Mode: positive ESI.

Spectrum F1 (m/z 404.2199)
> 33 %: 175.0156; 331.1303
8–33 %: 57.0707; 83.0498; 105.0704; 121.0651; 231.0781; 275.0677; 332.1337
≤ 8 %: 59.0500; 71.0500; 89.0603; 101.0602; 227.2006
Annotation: By mass alone: 121.0651 C8H9O+, 105.0704 C8H9+, 101.0602 C5H9O2+, 89.0603 C4H9O2+, 83.0498 C5H7O+, 71.0500 C4H7O+, 59.0500 C3H7O+. Formula: undetermined. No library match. Observed at 26.1 min.

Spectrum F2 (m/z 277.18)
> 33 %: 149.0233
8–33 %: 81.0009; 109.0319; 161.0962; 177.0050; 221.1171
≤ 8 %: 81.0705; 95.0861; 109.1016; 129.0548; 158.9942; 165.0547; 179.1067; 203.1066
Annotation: By mass alone: 129.0548 C6H9O3+, 95.0861 C7H11+. Formula: undetermined. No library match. Observed at 26.1 min.

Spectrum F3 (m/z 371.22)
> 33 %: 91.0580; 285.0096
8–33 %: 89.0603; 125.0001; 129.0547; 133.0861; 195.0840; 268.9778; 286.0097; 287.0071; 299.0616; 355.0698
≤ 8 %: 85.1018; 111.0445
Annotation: By mass alone: 111.0445 C6H7O2+, 89.0603 C4H9O2+, 85.1018 C6H13+. Formula: undetermined. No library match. Observed at 25.9 min.

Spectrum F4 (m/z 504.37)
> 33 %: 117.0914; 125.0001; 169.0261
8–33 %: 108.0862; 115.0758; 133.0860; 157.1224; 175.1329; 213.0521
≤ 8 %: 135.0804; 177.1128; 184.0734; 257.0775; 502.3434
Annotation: By mass alone: 117.0914 C6H13O2+, 115.0758 C6H11O2+. Formula: undetermined. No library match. Observed at 26.0 min.

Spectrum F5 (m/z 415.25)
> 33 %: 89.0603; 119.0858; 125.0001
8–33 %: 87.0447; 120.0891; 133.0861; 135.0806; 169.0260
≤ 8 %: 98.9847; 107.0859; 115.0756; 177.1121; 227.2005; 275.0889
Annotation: By mass alone: 119.0858 C9H11+, 107.0859 C8H11+, 89.0603 C4H9O2+, 87.0447 C4H7O2+. Formula: undetermined. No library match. Observed at 25.9 min.

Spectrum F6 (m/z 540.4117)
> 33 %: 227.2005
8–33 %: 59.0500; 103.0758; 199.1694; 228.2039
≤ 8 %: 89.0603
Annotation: By mass alone: 103.0758 C5H11O2+, 89.0603 C4H9O2+, 59.0500 C3H7O+. Formula: undetermined. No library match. Observed at 26.0 min.

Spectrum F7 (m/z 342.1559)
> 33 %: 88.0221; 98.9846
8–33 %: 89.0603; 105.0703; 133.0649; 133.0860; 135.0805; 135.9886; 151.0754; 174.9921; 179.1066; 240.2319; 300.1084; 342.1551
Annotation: By mass alone: 105.0703 C8H9+, 89.0603 C4H9O2+. Formula: undetermined. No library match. Observed at 26.1 min.

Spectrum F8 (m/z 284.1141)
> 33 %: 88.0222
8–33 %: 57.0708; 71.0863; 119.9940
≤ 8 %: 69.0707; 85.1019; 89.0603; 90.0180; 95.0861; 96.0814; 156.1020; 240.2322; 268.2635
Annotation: By mass alone: 96.0814 C6H10N+, 95.0861 C7H11+, 85.1019 C6H13+, 71.0863 C5H11+. Formula: undetermined. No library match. Observed at 26.0 min.

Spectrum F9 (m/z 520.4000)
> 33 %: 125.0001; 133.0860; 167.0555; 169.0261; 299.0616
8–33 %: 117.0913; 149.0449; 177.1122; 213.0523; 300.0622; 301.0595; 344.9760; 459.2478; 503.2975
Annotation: By mass alone: 117.0913 C6H13O2+. Formula: undetermined. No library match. Observed at 26.1 min.

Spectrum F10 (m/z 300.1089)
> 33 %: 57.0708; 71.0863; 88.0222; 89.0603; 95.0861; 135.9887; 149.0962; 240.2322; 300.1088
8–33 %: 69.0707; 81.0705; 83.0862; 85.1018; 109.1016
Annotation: By mass alone: 109.1016 C8H13+, 95.0861 C7H11+, 89.0603 C4H9O2+, 85.1018 C6H13+, 83.0862 C6H11+, 81.0705 C6H9+, 71.0863 C5H11+, 69.0707 C5H9+. Formula: undetermined. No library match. Observed at 26.1 min.

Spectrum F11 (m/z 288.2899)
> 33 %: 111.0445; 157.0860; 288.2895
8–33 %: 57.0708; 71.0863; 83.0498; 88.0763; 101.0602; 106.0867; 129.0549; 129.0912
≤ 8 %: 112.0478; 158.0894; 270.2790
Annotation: By mass alone: 106.0867 C4H12NO2+, 88.0763 C4H10NO+, 83.0498 C5H7O+, 71.0863 C5H11+. Formula: undetermined. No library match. Observed at 26.0 min.

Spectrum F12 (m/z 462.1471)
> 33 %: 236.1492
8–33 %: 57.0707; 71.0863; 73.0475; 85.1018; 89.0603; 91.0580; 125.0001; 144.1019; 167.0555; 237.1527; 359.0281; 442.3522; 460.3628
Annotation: By mass alone: 89.0603 C4H9O2+, 85.1018 C6H13+, 71.0863 C5H11+, 57.0707 C4H9+. Formula: undetermined. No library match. Observed at 26.1 min.

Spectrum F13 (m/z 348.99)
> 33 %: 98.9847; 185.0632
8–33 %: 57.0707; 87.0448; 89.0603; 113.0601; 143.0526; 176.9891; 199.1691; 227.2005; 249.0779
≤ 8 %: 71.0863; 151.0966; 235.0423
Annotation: By mass alone: 113.0601 C6H9O2+, 89.0603 C4H9O2+, 87.0448 C4H7O2+, 71.0863 C5H11+. Formula: undetermined. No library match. Observed at 26.1 min.

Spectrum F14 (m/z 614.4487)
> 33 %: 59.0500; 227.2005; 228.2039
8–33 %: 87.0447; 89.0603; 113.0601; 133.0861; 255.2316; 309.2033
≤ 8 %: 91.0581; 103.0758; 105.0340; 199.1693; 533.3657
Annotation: By mass alone: 113.0601 C6H9O2+, 103.0758 C5H11O2+, 89.0603 C4H9O2+, 87.0447 C4H7O2+, 59.0500 C3H7O+. Formula: undetermined. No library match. Observed at 26.0 min.

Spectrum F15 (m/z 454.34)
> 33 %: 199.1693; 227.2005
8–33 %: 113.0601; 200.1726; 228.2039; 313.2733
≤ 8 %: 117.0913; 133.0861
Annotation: By mass alone: 113.0601 C6H9O2+. Formula: undetermined. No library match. Observed at 26.1 min.

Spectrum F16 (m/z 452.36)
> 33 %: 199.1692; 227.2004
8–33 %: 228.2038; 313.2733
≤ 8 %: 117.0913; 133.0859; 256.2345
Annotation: Formula: undetermined. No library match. Observed at 25.9 min.

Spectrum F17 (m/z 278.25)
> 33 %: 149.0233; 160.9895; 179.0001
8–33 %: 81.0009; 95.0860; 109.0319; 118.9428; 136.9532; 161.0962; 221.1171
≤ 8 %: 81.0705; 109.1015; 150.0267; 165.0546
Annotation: By mass alone: 109.1015 C8H13+, 95.0860 C7H11+, 81.0705 C6H9+. Formula: undetermined. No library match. Observed at 26.1 min.

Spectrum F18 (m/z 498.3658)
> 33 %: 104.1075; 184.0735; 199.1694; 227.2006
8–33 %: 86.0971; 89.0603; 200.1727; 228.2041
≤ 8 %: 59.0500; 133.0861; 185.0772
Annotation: By mass alone: 104.1075 C5H14NO+, 89.0603 C4H9O2+, 86.0971 C5H12N+. Formula: undetermined. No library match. Observed at 26.0 min.

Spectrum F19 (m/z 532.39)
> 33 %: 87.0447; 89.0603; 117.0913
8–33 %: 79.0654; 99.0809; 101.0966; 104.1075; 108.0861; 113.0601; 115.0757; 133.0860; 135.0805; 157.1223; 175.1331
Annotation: By mass alone: 117.0913 C6H13O2+, 115.0757 C6H11O2+, 113.0601 C6H9O2+, 104.1075 C5H14NO+, 101.0966 C6H13O+, 99.0809 C6H11O+, 89.0603 C4H9O2+, 87.0447 C4H7O2+. Formula: undetermined. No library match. Observed at 26.1 min.

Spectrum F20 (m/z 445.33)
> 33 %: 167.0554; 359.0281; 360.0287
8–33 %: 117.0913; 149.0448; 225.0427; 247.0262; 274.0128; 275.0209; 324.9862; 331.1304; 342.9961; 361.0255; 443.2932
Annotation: Reads as siloxane background ion. (p = 0.95). Observed at 26.1 min.

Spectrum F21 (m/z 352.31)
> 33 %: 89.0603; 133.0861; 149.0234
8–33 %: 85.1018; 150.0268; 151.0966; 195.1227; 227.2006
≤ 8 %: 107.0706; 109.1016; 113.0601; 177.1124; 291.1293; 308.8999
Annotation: By mass alone: 113.0601 C6H9O2+, 109.1016 C8H13+, 107.0706 C4H11O3+, 89.0603 C4H9O2+, 85.1018 C6H13+. Formula: undetermined. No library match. Observed at 26.1 min.

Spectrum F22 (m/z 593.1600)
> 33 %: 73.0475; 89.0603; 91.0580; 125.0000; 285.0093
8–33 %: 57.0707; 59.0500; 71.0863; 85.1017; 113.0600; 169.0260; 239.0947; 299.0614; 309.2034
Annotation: By mass alone: 113.0600 C6H9O2+, 89.0603 C4H9O2+, 85.1017 C6H13+, 71.0863 C5H11+, 59.0500 C3H7O+, 57.0707 C4H9+. Formula: undetermined. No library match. Observed at 25.9 min.

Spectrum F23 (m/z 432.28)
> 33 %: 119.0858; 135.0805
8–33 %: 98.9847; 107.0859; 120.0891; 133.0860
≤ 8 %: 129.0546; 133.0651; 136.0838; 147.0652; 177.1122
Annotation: By mass alone: 119.0858 C9H11+, 107.0859 C8H11+. Formula: undetermined. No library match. Observed at 25.9 min.

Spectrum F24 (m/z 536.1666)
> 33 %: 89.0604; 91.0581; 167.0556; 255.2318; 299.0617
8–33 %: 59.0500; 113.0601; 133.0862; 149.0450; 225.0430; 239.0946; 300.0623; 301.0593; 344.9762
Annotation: By mass alone: 149.0450 C5H9O5+, 113.0601 C6H9O2+, 89.0604 C4H9O2+. Formula: undetermined. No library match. Observed at 26.0 min.

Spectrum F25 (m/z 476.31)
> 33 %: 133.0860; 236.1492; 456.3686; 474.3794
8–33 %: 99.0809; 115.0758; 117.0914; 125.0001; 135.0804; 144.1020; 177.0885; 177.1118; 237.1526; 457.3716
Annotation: By mass alone: 117.0914 C6H13O2+, 115.0758 C6H11O2+, 99.0809 C6H11O+. Formula: undetermined. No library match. Observed at 26.0 min.

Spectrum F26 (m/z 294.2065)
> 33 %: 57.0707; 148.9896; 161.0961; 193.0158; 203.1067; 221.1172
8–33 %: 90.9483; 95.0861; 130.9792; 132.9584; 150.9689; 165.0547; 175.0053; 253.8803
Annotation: By mass alone: 95.0861 C7H11+, 57.0707 C4H9+. Formula: undetermined. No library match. Observed at 26.0 min.

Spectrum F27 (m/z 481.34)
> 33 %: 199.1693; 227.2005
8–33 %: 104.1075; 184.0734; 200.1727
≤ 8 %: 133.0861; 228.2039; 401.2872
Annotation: By mass alone: 104.1075 C5H14NO+. Formula: undetermined. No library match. Observed at 26.1 min.

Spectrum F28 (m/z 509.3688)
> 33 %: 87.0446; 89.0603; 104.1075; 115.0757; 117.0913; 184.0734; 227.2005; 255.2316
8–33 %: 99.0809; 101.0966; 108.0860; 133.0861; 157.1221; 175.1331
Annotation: By mass alone: 117.0913 C6H13O2+, 115.0757 C6H11O2+, 104.1075 C5H14NO+, 101.0966 C6H13O+, 99.0809 C6H11O+, 89.0603 C4H9O2+, 87.0446 C4H7O2+. Formula: undetermined. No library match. Observed at 26.0 min.

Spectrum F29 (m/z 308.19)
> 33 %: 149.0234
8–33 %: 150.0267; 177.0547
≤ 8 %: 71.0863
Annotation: By mass alone: 71.0863 C5H11+. Formula: undetermined. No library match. Observed at 26.0 min.

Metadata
Organism: Entotheonella (enriched from Theonella swinhoei)
Instrument: Q Exactive
Study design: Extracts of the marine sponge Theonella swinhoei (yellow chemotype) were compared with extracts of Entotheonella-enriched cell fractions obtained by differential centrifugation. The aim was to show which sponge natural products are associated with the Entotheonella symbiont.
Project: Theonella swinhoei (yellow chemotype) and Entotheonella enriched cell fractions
